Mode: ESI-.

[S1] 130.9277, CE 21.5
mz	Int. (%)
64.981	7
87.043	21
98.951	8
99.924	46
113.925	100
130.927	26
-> Likely inorganic or metal-containing ion. Retention 272 s.

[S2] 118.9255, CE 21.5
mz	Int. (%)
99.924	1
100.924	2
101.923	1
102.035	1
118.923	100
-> Likely inorganic or metal-containing ion. Retention 272 s.

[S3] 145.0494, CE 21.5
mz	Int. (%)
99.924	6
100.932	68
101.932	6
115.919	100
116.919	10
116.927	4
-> Likely inorganic or metal-containing ion. The spectrum may be mixed. Retention 273 s.

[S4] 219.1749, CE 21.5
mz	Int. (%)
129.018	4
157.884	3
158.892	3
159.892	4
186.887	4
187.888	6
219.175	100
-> Likely inorganic or metal-containing ion. A better scan would help confirm this. Retention 273 s.

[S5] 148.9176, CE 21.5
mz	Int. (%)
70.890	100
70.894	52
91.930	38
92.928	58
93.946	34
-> Likely inorganic or metal-containing ion. Retention 273 s.

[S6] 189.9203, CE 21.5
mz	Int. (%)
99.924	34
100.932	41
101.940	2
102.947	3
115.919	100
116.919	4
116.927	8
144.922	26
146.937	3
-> Likely inorganic or metal-containing ion. Retention 274 s.

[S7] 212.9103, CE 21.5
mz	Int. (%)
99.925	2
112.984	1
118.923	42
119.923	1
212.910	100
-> Likely inorganic or metal-containing ion. Retention 274 s.

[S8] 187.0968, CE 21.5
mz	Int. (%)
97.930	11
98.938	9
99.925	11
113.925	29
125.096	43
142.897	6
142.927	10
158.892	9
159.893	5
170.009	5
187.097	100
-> Likely inorganic or metal-containing ion. A better scan would help confirm this. Retention 274 s.

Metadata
Organism or sample type: Solanum lycopersicum
Acquired on: Thermo Q Exactive Plus Orbitrap
Run details: method: C30 reversed phase, negative mode; strain: Moneymaker; extract: isopropanol/chloroform/methanol lipid extraction; material: roots; treatment: hypoxia (48 h waterlogging)
Dataset: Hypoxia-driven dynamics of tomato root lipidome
